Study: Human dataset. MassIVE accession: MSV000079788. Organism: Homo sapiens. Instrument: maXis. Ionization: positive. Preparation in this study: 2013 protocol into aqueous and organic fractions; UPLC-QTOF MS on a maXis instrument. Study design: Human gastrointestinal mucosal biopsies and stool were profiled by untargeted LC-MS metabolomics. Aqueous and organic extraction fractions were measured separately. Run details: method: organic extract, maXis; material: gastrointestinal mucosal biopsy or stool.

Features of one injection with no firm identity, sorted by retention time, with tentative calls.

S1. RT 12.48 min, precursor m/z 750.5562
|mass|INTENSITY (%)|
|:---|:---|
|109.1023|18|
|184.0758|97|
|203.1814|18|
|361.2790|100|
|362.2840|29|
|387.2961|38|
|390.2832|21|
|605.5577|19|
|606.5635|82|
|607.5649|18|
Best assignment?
Tentative composition C40H81NO9P+. This scan alone may not settle the call.
Annotated peaks: 390.2832 C20H40NO6+; 605.5577 C36H78O4P+

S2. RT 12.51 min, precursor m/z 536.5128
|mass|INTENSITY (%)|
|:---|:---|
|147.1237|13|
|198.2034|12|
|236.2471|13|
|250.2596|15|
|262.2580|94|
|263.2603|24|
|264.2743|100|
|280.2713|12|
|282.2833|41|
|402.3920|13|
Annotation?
Low-mass fragments fit 147.1237 C5H15N4O+. Formula: undetermined. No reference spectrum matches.

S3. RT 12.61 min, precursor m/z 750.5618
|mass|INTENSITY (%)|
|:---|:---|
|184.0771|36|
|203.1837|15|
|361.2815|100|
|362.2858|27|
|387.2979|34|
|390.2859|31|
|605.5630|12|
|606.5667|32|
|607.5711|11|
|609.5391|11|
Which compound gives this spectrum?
Tentative composition C40H81NO9P+. This scan alone may not settle the call.
Annotated peaks: 387.2979 C22H44O3P+; 605.5630 C36H78O4P+; 609.5391 C38H73O5+
